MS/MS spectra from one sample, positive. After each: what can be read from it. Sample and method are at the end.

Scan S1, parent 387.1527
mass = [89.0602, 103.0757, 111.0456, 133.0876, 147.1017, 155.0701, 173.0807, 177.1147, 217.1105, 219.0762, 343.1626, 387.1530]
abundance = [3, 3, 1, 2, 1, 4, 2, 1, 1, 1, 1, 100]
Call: Ion formula probably C18H24N2NaO6+. Another ion of the same compound would help confirm this. It comes off at 185 s.
Fragment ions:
  89.0602 C4H9O2+
  103.0757 C5H11O2+
  111.0456 C6H7O2+
  147.1017 C7H15O3+
  177.1147 C8H17O4+
  343.1626 C17H24N2NaO4+
  387.1530 C18H24N2NaO6+ precursor

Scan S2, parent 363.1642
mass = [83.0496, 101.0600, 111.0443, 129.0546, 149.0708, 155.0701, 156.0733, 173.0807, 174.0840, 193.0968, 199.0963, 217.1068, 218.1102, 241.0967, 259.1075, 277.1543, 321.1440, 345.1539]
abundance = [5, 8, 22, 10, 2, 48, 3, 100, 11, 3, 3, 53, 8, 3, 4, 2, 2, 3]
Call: Tentatively O=C(O)CCCCC(=O)OCCOCCOC(=O)CCCCC(=O)O (C16H26O9, [M+H]+). It comes off at 189 s.
Fragment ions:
  83.0496 C5H7O+
  101.0600 C5H9O2+
  111.0443 C6H7O2+
  129.0546 C6H9O3+
  173.0807 C8H13O4+
  217.1068 C10H17O5+
Candidates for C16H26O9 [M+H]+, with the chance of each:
  O=C(O)CCCCC(=O)OCCOCCOC(=O)CCCCC(=O)O (0.57)
  other (0.43)

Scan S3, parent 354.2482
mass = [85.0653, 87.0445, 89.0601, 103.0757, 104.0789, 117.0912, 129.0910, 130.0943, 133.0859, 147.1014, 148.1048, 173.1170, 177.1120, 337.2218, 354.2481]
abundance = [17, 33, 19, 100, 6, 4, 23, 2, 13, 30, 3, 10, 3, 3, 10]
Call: Ion C16H36NO7+, likely [M+NH4]+ of C16H32O7; structure open. It comes off at 185 s.
Fragment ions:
  85.0653 C5H9O+
  87.0445 C4H7O2+
  89.0601 C4H9O2+
  103.0757 C5H11O2+
  129.0910 C7H13O2+
  147.1014 C7H15O3+
  173.1170 C9H17O3+
  354.2481 C16H36NO7+ precursor

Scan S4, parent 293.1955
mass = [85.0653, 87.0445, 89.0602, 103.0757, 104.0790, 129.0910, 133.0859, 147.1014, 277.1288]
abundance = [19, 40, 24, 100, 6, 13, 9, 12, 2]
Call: Ion C14H29O6+, likely [M+H]+ of C14H28O6; structure open. It comes off at 184 s.
Fragment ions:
  85.0653 C5H9O+
  87.0445 C4H7O2+
  89.0602 C4H9O2+
  103.0757 C5H11O2+
  129.0910 C7H13O2+
  147.1014 C7H15O3+
Candidates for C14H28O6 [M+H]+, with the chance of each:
  C=CCOCCOCCOCCOCCOCCOC (0.47)
  2,12-dimethyl-1,4,7,10,13,16-hexaoxacyclooctadecane, CC1COCCOCCOCC(C)OCCOCCO1 (0.03)
  other (0.50)

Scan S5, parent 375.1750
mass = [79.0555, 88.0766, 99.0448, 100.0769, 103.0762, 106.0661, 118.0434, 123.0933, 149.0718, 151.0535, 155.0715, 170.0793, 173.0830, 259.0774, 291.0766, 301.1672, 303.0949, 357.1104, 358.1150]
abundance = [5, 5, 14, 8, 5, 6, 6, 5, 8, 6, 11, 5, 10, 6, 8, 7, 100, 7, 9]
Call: Ion formula probably C20H24N4NaO2+. Another ion of the same compound would help confirm this. It comes off at 190 s.

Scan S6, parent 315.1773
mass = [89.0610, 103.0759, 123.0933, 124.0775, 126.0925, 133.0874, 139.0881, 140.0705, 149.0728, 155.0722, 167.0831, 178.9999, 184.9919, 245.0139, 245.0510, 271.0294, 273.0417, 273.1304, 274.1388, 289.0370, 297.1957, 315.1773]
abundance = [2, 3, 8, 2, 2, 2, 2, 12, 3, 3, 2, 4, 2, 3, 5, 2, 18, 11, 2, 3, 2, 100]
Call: The ion is C14H28NaO6+. Another ion of the same compound would help confirm this. It comes off at 186 s.

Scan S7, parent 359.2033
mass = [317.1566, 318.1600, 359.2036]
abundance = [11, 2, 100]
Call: Ion C16H32NaO7+, likely [M+Na]+ of C16H32O7; structure open. This scan alone may not settle the call. It comes off at 188 s.
Fragment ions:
  317.1566 C13H26NaO7+
  359.2036 C16H32NaO7+ precursor
Candidates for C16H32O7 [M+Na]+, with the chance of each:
  C=CCOCCOCCOCCOCCOCCOCCOC (0.20)
  other (0.80)

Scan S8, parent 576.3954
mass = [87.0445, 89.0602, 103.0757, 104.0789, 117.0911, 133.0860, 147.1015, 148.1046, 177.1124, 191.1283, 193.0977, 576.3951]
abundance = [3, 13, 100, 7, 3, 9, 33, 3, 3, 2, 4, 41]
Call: Ion C26H58NO12+, likely [M+NH4]+ of C26H54O12; structure open. It comes off at 185 s.
Fragment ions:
  89.0602 C4H9O2+
  103.0757 C5H11O2+
  147.1015 C7H15O3+
  576.3951 C26H58NO12+ precursor
Candidates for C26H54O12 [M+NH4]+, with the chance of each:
  COCCOCCOCCOCCOCCOCCOCCOCCOCCOCCOCCOC(C)C (0.47)
  CCCOCCOCCOCCOCCOCCOCCOCCOCCOCCOCCOCCOC (0.10)
  CCOCCOCCOCCOCCOCCOCCOCCOCCOCCOCCOCCOCC (0.03)
  other (0.40)

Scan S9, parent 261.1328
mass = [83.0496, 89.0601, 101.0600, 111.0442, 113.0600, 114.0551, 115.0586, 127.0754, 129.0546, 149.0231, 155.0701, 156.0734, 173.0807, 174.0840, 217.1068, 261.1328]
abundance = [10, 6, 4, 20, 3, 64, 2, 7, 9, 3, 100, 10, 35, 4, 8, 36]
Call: Tentatively 1,4,7,10-tetraoxacyclohexadecane-11,16-dione, O=C1CCCCC(=O)OCCOCCOCCO1 (C12H20O6, [M+H]+). It comes off at 184 s.
Fragment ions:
  83.0496 C5H7O+
  89.0601 C4H9O2+
  101.0600 C5H9O2+
  111.0442 C6H7O2+
  127.0754 C7H11O2+
  129.0546 C6H9O3+
  173.0807 C8H13O4+
  217.1068 C10H17O5+
  261.1328 C12H21O6+ precursor
Candidates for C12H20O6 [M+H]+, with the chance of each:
  1,4,7,10-tetraoxacyclohexadecane-11,16-dione, O=C1CCCCC(=O)OCCOCCOCCO1 (0.54)
  other (0.46)

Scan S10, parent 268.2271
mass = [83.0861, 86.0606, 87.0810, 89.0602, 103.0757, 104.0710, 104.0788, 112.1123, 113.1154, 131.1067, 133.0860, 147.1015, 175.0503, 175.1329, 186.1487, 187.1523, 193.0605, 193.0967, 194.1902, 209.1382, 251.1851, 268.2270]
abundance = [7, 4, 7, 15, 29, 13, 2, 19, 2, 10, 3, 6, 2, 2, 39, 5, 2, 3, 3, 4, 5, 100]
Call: The ion is C16H30NO2+. This scan alone may not settle the call. It comes off at 184 s.
Fragment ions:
  83.0861 C6H11+
  86.0606 C4H8NO+
  87.0810 C5H11O+
  103.0757 C5H11O2+
  104.0710 C4H10NO2+
  112.1123 C7H14N+
  131.1067 C7H15O2+
  186.1487 C10H20NO2+
  194.1902 C13H24N+
  268.2270 C16H30NO2+ precursor

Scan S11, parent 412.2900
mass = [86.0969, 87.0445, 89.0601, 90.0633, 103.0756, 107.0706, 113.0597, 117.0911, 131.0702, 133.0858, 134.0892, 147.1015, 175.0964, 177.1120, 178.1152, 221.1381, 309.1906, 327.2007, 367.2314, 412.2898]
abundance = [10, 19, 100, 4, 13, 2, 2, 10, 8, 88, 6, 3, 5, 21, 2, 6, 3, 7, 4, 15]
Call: Ion formula probably C19H42NO8+. It comes off at 183 s.
Fragment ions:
  87.0445 C4H7O2+
  89.0601 C4H9O2+
  103.0756 C5H11O2+
  117.0911 C6H13O2+
  131.0702 C6H11O3+
  175.0964 C8H15O4+
  177.1120 C8H17O4+
  221.1381 C10H21O5+
  327.2007 C14H31O8+
  412.2898 C19H42NO8+ precursor

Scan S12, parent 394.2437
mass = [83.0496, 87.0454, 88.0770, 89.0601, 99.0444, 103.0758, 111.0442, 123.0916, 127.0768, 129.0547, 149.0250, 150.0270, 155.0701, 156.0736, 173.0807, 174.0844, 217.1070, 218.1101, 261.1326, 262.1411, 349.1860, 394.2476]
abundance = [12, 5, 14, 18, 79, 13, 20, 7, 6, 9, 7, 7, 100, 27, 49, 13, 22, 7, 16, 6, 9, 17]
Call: Ion formula probably C18H36NO8+. This scan alone may not settle the call. It comes off at 189 s.
Fragment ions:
  83.0496 C5H7O+
  87.0454 C4H7O2+
  88.0770 C4H10NO+
  89.0601 C4H9O2+
  99.0444 C5H7O2+
  103.0758 C5H11O2+
  111.0442 C6H7O2+
  127.0768 C7H11O2+
  129.0547 C6H9O3+
  149.0250 C8H5O3+
  173.0807 C8H13O4+
  217.1070 C10H17O5+
  261.1326 C12H21O6+
  349.1860 C16H29O8+
  394.2476 C18H36NO8+ precursor

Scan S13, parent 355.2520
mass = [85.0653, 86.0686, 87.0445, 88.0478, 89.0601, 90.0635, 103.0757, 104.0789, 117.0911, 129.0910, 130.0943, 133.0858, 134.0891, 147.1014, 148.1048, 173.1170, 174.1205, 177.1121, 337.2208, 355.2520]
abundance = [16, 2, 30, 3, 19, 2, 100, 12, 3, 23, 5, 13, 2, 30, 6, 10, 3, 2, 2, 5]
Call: Ion formula probably C16H36NO7+. What was isolated is the M+1 isotope of that ion. It comes off at 191 s.

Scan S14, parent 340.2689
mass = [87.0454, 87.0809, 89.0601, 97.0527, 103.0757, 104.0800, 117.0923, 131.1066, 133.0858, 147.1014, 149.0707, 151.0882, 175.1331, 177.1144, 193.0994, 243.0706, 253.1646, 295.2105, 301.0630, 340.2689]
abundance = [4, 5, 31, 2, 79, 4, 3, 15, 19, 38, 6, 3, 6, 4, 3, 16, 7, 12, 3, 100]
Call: Ion C16H38NO6+, likely [M+NH4]+ of C16H34O6; structure open. It comes off at 191 s.
Fragment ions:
  87.0454 C4H7O2+
  87.0809 C5H11O+
  89.0601 C4H9O2+
  103.0757 C5H11O2+
  131.1066 C7H15O2+
  147.1014 C7H15O3+
  175.1331 C9H19O3+
  177.1144 C8H17O4+
  253.1646 C11H25O6+
  295.2105 C14H31O6+
  340.2689 C16H38NO6+ precursor
Candidates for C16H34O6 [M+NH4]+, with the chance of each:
  CCCCCOCCOCCOCCOCCOCCOC (0.13)
  CC(C)OCCOCCOCCOCCOCCOC(C)C (0.05)
  CCC(C)COCCOCCOCCOCCOCCOC (0.04)
  other (0.78)

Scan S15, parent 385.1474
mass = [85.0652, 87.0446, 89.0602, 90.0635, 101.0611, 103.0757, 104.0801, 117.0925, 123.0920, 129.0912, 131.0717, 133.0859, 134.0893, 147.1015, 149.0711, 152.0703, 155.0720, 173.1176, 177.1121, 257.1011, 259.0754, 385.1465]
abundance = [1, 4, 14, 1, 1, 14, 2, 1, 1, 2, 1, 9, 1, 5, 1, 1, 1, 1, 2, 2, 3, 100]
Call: Ion formula probably C16H26NaO9+. Another ion of the same compound would help confirm this. It comes off at 190 s.
Fragment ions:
  85.0652 C5H9O+
  87.0446 C4H7O2+
  89.0602 C4H9O2+
  101.0611 C5H9O2+
  103.0757 C5H11O2+
  117.0925 C6H13O2+
  129.0912 C7H13O2+
  131.0717 C6H11O3+
  147.1015 C7H15O3+
  173.1176 C9H17O3+
  177.1121 C8H17O4+
  385.1465 C16H26NaO9+ precursor

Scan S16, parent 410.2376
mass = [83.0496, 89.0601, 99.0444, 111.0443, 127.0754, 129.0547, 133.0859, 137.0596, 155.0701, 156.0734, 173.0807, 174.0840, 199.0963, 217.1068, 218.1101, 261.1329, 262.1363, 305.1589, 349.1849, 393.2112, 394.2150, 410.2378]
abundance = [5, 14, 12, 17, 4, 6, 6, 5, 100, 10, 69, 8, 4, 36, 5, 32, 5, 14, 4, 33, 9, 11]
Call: Ion C18H36NO9+, likely [M+NH4]+ of C18H32O9; structure open. It comes off at 190 s.
Fragment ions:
  83.0496 C5H7O+
  89.0601 C4H9O2+
  99.0444 C5H7O2+
  111.0443 C6H7O2+
  129.0547 C6H9O3+
  137.0596 C8H9O2+
  173.0807 C8H13O4+
  199.0963 C10H15O4+
  217.1068 C10H17O5+
  261.1329 C12H21O6+
  305.1589 C14H25O7+
  349.1849 C16H29O8+
  393.2112 C18H33O9+
  410.2378 C18H36NO9+ precursor
Candidates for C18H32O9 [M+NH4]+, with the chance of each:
  O=C1CCCCC(=O)OCCOCCOCCOCCOCCOCCO1 (in silico) (0.12)
  other (0.88)

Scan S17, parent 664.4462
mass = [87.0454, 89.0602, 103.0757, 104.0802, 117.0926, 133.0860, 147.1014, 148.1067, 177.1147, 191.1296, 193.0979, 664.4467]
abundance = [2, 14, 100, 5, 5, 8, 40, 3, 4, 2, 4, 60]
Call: Ion formula probably C30H66NO14+. This scan alone may not settle the call. It comes off at 192 s.
Fragment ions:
  89.0602 C4H9O2+
  103.0757 C5H11O2+
  117.0926 C6H13O2+
  147.1014 C7H15O3+
  664.4467 C30H66NO14+ precursor

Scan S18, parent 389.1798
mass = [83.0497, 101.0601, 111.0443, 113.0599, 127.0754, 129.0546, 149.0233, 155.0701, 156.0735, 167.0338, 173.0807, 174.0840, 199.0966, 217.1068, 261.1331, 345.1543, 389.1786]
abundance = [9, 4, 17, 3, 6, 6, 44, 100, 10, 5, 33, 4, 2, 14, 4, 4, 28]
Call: Tentatively 1,4,7,14,17-pentaoxacyclotricosane-8,13,18,23-tetrone, O=C1CCCCC(=O)OCCOC(=O)CCCCC(=O)OCCOCCO1 (C18H28O9, [M+H]+). It comes off at 193 s.
Fragment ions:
  83.0497 C5H7O+
  111.0443 C6H7O2+
  127.0754 C7H11O2+
  129.0546 C6H9O3+
  149.0233 C8H5O3+
  167.0338 C8H7O4+
  173.0807 C8H13O4+
  217.1068 C10H17O5+
  261.1331 C12H21O6+
  345.1543 C16H25O8+
  389.1786 C18H29O9+ precursor
Candidates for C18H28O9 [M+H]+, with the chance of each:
  1,4,7,14,17-pentaoxacyclotricosane-8,13,18,23-tetrone, O=C1CCCCC(=O)OCCOC(=O)CCCCC(=O)OCCOCCO1 (0.65)
  other (0.35)

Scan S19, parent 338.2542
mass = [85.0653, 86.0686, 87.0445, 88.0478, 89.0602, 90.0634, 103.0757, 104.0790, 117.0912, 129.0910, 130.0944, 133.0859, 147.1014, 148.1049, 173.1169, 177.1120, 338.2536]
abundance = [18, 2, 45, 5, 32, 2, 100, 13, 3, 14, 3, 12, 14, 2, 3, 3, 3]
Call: Ion formula probably C16H36NO6+. It comes off at 185 s.
Fragment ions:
  85.0653 C5H9O+
  87.0445 C4H7O2+
  89.0602 C4H9O2+
  103.0757 C5H11O2+
  129.0910 C7H13O2+
  147.1014 C7H15O3+
  338.2536 C16H36NO6+ precursor
Candidates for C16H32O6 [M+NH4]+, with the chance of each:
  C=CCOCCOCCOCCOCCOCCOC(C)C (0.13)
  C=CCOCCOCCOCCOCCOCCOCCC (in silico) (0.09)
  other (0.78)

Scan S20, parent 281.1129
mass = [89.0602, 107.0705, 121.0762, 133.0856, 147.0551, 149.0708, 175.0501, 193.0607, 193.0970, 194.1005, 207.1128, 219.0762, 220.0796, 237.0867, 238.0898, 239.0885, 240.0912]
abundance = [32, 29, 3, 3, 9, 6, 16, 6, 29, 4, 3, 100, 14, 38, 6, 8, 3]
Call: Ion formula probably C13H17N2O5+. This scan alone may not settle the call. It comes off at 182 s.
Fragment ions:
  89.0602 C4H9O2+
  107.0705 C4H11O3+
  147.0551 C8H7N2O+
  149.0708 C8H9N2O+
  175.0501 C9H7N2O2+
  193.0607 C9H9N2O3+
  193.0970 C10H13N2O2+
  219.0762 C11H11N2O3+
  237.0867 C11H13N2O4+
Candidates, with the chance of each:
  Cc1ccc(NC(=O)OCCO)cc1NC(=O)OCCO as [M+H-H2O]+ (0.27)
  C=COC(=O)Nc1cc(NC(=O)OCCO)ccc1C as [M+H]+ (in silico) (0.03)
  other (0.70)

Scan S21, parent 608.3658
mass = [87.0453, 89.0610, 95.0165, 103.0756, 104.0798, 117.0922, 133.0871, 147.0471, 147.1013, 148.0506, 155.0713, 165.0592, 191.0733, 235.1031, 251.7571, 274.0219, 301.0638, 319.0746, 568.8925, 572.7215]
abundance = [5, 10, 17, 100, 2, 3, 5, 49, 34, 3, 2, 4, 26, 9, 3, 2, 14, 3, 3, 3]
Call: Ion formula probably C26H58NO12S+. It comes off at 186 s.
Fragment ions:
  87.0453 C4H7O2+
  89.0610 C4H9O2+
  95.0165 C2H7O2S+
  103.0756 C5H11O2+
  147.0471 C6H11O2S+
  147.1013 C7H15O3+

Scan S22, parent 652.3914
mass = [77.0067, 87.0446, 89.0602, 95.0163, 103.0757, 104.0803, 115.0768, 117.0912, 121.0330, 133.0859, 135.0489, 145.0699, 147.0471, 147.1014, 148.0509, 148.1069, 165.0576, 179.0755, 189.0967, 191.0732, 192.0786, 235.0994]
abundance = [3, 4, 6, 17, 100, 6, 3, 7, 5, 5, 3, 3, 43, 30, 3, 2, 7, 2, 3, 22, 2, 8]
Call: Ion formula probably C28H62NO13S+. It comes off at 186 s.
Fragment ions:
  87.0446 C4H7O2+
  89.0602 C4H9O2+
  95.0163 C2H7O2S+
  103.0757 C5H11O2+
  117.0912 C6H13O2+
  121.0330 C4H9O2S+
  147.0471 C6H11O2S+
  147.1014 C7H15O3+
  165.0576 C6H13O3S+

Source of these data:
Sample origin: Homo sapiens
Instrument: Q Exactive
Study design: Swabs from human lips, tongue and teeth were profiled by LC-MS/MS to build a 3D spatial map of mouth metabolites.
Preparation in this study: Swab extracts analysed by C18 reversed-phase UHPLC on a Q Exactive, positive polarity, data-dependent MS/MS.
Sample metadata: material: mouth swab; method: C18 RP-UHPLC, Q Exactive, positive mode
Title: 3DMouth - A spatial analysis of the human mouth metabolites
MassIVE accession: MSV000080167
